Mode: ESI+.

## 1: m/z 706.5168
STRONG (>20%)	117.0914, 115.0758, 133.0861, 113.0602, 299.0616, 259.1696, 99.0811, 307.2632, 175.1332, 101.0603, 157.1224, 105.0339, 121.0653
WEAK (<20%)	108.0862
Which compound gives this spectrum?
Low-mass fragments fit 121.0653 C8H9O+, 117.0914 C6H13O2+, 115.0758 C6H11O2+, 113.0602 C6H9O2+, 101.0603 C5H9O2+, 99.0811 C6H11O+. RT = 1990 s

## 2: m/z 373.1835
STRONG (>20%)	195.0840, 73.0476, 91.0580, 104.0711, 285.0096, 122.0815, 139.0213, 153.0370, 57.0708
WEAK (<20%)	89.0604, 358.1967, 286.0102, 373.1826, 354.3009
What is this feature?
Low-mass fragments fit 122.0815 C4H12NO3+, 104.0711 C4H10NO2+, 89.0604 C4H9O2+, 57.0708 C4H9+. RT = 1989 s

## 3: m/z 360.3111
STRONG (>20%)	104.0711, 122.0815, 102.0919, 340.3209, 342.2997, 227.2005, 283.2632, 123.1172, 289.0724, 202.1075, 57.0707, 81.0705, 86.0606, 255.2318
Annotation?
Low-mass fragments fit 123.1172 C9H15+, 122.0815 C4H12NO3+, 104.0711 C4H10NO2+, 102.0919 C5H12NO+, 86.0606 C4H8NO+, 81.0705 C6H9+, 57.0707 C4H9+. RT = 1989 s

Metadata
Source: Theonella swinhoei
Acquired on: Q Exactive
Preparation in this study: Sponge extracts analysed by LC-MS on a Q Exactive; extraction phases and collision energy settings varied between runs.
Title: Theonella swinhoei (white chemotype)
Repository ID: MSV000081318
